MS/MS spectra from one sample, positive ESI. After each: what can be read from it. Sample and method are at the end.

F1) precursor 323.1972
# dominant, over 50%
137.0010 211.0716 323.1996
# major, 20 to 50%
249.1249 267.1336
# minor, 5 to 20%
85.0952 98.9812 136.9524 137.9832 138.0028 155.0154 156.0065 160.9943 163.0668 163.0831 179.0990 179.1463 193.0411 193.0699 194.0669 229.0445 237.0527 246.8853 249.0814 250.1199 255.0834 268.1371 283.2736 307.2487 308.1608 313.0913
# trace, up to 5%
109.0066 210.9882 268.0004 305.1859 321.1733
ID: Tentatively butyl 3-dibutoxyphosphorylpropanoate, CCCCOC(=O)CCP(=O)(OCCCC)OCCCC (C15H31O5P, [M+H]+). This scan alone may not settle the call. It comes off at 5.8 min.
Structure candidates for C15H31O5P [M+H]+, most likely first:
- 0.68 butyl 3-dibutoxyphosphorylpropanoate, CCCCOC(=O)CCP(=O)(OCCCC)OCCCC
- 0.32 other

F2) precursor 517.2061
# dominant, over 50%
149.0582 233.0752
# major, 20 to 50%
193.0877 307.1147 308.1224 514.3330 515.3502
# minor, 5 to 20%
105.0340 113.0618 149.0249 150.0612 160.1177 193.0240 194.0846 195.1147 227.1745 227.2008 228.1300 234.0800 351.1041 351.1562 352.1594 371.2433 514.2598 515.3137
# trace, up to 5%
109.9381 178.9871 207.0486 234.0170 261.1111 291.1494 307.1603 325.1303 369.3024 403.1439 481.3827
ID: Ion formula probably C27H33O10+. This scan alone may not settle the call. Some main peaks are unassigned, so the spectrum may be mixed. It comes off at 5.9 min.

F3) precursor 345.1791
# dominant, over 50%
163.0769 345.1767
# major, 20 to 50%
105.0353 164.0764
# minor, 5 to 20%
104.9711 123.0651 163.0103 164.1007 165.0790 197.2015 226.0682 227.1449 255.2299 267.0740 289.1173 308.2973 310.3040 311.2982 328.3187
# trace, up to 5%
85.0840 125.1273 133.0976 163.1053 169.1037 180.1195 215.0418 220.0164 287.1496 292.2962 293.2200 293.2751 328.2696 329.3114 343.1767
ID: Tentatively butyl 3-dibutoxyphosphorylpropanoate, CCCCOC(=O)CCP(=O)(OCCCC)OCCCC (C15H31O5P, [M+Na]+). Likely class: Organic phosphonic acids and derivatives. This ion alone may not settle the call. It comes off at 5.9 min.

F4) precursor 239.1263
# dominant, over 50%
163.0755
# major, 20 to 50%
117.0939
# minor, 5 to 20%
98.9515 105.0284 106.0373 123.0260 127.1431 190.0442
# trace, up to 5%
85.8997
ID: Ion C13H19O4+, likely [M+H]+ of C13H18O4; structure open. Likely class: Benzene and substituted derivatives. This scan alone may not settle the call. It comes off at 5.9 min.
Structure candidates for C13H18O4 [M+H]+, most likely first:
- 0.30 1-(2-hydroxypropoxy)propan-2-yl benzoate, CC(O)COCC(C)OC(=O)c1ccccc1
- 0.11 3-(3-hydroxypropoxy)propyl benzoate, O=C(OCCCOCCCO)c1ccccc1
- 0.05 2-(2-hydroxypropoxy)propyl benzoate, CC(O)COC(C)COC(=O)c1ccccc1
- 0.05 1-(1-hydroxypropan-2-yloxy)propan-2-yl benzoate, CC(CO)OCC(C)OC(=O)c1ccccc1
- 0.03 2-(1-hydroxypropan-2-yloxy)propyl benzoate, CC(CO)OC(C)COC(=O)c1ccccc1
- 0.46 other

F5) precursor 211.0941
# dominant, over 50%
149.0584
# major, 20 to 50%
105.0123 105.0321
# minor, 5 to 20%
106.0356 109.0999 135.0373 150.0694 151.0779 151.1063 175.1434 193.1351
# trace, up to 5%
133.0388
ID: Peaks explained: 149.0584 C9H9O2+, 105.0321 C7H5O+. Ion formula probably C11H15O4+. It comes off at 5.9 min.
Structure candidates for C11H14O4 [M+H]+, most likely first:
- 0.46 2-(2-Hydroxyethoxy)ethyl benzoate, O=C(OCCOCCO)c1ccccc1
- 0.54 other

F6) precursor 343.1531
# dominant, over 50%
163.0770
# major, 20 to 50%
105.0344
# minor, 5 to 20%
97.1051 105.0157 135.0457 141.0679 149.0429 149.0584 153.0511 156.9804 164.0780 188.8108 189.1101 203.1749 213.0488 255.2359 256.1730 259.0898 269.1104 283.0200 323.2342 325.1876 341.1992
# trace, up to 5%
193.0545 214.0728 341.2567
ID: Assigned ions: 189.1101 C9H17O4+, 163.0770 C10H11O2+, 135.0457 C8H7O2+, 105.0344 C7H5O+. Tentatively Di(propylene glycol) dibenzoate, CC(COCC(C)OC(=O)c1ccccc1)OC(=O)c1ccccc1 (C20H22O5, [M+H]+). It comes off at 5.9 min.
Structure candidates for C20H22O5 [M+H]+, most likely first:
- 0.52 Di(propylene glycol) dibenzoate, CC(COCC(C)OC(=O)c1ccccc1)OC(=O)c1ccccc1
- 0.07 2-(2-benzoyloxypropoxy)propyl benzoate, CC(COC(=O)c1ccccc1)OCC(C)OC(=O)c1ccccc1
- 0.06 3-(3-benzoyloxypropoxy)propyl benzoate, O=C(OCCCOCCCOC(=O)c1ccccc1)c1ccccc1
- 0.35 other

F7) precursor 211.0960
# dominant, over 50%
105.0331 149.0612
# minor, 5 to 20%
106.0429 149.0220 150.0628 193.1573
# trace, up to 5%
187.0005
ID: Likely 2-(2-Hydroxyethoxy)ethyl benzoate, O=C(OCCOCCO)c1ccccc1 (C11H14O4, [M+H]+). Likely class: Benzene and substituted derivatives. It comes off at 5.9 min.
Structure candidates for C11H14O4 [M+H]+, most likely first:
- 0.75 2-(2-Hydroxyethoxy)ethyl benzoate, O=C(OCCOCCO)c1ccccc1
- 0.25 other

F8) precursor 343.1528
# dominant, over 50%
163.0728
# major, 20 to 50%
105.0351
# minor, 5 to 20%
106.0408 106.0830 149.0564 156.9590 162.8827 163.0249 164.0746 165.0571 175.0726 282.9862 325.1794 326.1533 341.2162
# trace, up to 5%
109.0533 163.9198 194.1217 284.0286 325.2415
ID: Likely Di(propylene glycol) dibenzoate, CC(COCC(C)OC(=O)c1ccccc1)OC(=O)c1ccccc1 (C20H22O5, [M+H]+). Some main peaks are unassigned, so the spectrum may be mixed. It comes off at 5.9 min.

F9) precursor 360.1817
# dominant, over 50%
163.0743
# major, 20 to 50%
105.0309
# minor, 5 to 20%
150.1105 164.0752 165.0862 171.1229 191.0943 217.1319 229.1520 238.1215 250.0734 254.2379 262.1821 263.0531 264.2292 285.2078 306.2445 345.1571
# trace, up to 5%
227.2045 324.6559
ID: [M+NH4]+ of C20H22O5; probably Di(propylene glycol) dibenzoate, CC(COCC(C)OC(=O)c1ccccc1)OC(=O)c1ccccc1 or a near isomer. Likely class: Benzene and substituted derivatives. This scan alone may not settle the call. It comes off at 6.0 min.
Structure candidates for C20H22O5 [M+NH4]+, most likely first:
- 0.46 Di(propylene glycol) dibenzoate, CC(COCC(C)OC(=O)c1ccccc1)OC(=O)c1ccccc1
- 0.19 2-(2-benzoyloxypropoxy)propyl benzoate, CC(COC(=O)c1ccccc1)OCC(C)OC(=O)c1ccccc1
- 0.09 2-(1-benzoyloxypropan-2-yloxy)propyl benzoate, CC(COC(=O)c1ccccc1)OC(C)COC(=O)c1ccccc1
- 0.08 3-(3-benzoyloxypropoxy)propyl benzoate, O=C(OCCCOCCCOC(=O)c1ccccc1)c1ccccc1
- 0.18 other

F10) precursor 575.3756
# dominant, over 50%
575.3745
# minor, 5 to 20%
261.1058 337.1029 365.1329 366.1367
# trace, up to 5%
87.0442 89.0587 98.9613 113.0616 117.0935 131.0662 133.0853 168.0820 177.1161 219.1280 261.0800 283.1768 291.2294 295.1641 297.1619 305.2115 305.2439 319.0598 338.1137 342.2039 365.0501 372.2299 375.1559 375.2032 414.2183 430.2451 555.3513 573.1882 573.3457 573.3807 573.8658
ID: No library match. Formula: undetermined. Small ions: 89.0587 C4H9O2+, 87.0442 C4H7O2+. It comes off at 6.4 min.

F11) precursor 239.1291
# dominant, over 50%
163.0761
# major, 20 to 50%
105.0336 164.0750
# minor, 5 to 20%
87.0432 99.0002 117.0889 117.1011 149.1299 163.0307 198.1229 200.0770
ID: Ion C13H19O4+, likely [M+H]+ of C13H18O4; structure open. Likely class: Benzene and substituted derivatives. This scan alone may not settle the call. It comes off at 6.4 min.
Structure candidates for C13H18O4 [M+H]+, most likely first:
- 0.17 1-(2-hydroxypropoxy)propan-2-yl benzoate, CC(O)COCC(C)OC(=O)c1ccccc1
- 0.08 1-(1-hydroxypropan-2-yloxy)propan-2-yl benzoate, CC(CO)OCC(C)OC(=O)c1ccccc1
- 0.08 2-(2-hydroxypropoxy)propyl benzoate, CC(O)COC(C)COC(=O)c1ccccc1
- 0.05 3-(3-hydroxypropoxy)propyl benzoate, O=C(OCCCOCCCO)c1ccccc1
- 0.04 2-(1-hydroxypropan-2-yloxy)propyl benzoate, CC(CO)OC(C)COC(=O)c1ccccc1
- 0.58 other

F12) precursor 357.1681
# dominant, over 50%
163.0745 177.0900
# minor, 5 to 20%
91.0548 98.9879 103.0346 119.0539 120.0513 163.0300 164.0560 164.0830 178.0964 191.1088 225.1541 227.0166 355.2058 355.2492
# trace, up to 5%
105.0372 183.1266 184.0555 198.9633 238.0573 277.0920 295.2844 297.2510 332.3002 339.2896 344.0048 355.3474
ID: Ion C21H25O5+, likely [M+H]+ of C21H24O5; structure open. This scan alone may not settle the call. It comes off at 6.4 min.
Structure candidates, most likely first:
- 0.11 3-(3-benzoyloxypropoxy)propyl 4-methylbenzoate, Cc1ccc(C(=O)OCCCOCCCOC(=O)c2ccccc2)cc1 as [M+H]+
- 0.06 Hexahydrocurcumin, COc1cc(CCC(=O)CC(O)CCc2ccc(O)c(OC)c2)ccc1O as [M+H-H2O]+
- 0.83 other

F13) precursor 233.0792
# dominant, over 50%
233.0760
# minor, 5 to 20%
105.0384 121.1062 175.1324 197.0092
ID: Ion formula probably C11H14NaO4+. This ion alone may not settle the call. It comes off at 6.5 min.

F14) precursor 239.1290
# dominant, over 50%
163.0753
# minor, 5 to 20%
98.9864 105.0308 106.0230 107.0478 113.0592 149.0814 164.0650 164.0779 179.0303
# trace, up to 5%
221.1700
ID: Ion C13H19O4+, likely [M+H]+ of C13H18O4; structure open. Likely class: Benzene and substituted derivatives. This scan alone may not settle the call. It comes off at 6.5 min.
Structure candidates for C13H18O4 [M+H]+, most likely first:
- 0.16 1-(2-hydroxypropoxy)propan-2-yl benzoate, CC(O)COCC(C)OC(=O)c1ccccc1
- 0.07 1-(1-hydroxypropan-2-yloxy)propan-2-yl benzoate, CC(CO)OCC(C)OC(=O)c1ccccc1
- 0.07 2-(2-hydroxypropoxy)propyl benzoate, CC(O)COC(C)COC(=O)c1ccccc1
- 0.05 3-(3-hydroxypropoxy)propyl benzoate, O=C(OCCCOCCCO)c1ccccc1
- 0.04 2-(1-hydroxypropan-2-yloxy)propyl benzoate, CC(CO)OC(C)COC(=O)c1ccccc1
- 0.61 other

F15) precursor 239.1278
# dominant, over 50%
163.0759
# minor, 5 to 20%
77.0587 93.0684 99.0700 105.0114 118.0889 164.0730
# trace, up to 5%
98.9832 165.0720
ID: Ion C13H19O4+, likely [M+H]+ of C13H18O4; structure open. Likely class: Benzene and substituted derivatives. This scan alone may not settle the call. It comes off at 6.6 min.
Structure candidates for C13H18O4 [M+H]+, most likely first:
- 0.30 1-(2-hydroxypropoxy)propan-2-yl benzoate, CC(O)COCC(C)OC(=O)c1ccccc1
- 0.11 3-(3-hydroxypropoxy)propyl benzoate, O=C(OCCCOCCCO)c1ccccc1
- 0.05 2-(2-hydroxypropoxy)propyl benzoate, CC(O)COC(C)COC(=O)c1ccccc1
- 0.05 1-(1-hydroxypropan-2-yloxy)propan-2-yl benzoate, CC(CO)OCC(C)OC(=O)c1ccccc1
- 0.03 2-(1-hydroxypropan-2-yloxy)propyl benzoate, CC(CO)OC(C)COC(=O)c1ccccc1
- 0.46 other

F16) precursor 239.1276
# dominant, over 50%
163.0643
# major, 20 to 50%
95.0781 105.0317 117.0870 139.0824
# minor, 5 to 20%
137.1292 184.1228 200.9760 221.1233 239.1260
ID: Ion formula probably C13H19O4+. This scan alone may not settle the call. Some main peaks are unassigned, so the spectrum may be mixed. It comes off at 6.7 min.

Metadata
Organism: Homo sapiens
MS platform: maXis
Sample: treatment: decomposition of donor body outdoors; method: reverse phase C18, positive ESI, maXis II; extract: 80% methanol; material: skin swab; clinical group: deceased
Project: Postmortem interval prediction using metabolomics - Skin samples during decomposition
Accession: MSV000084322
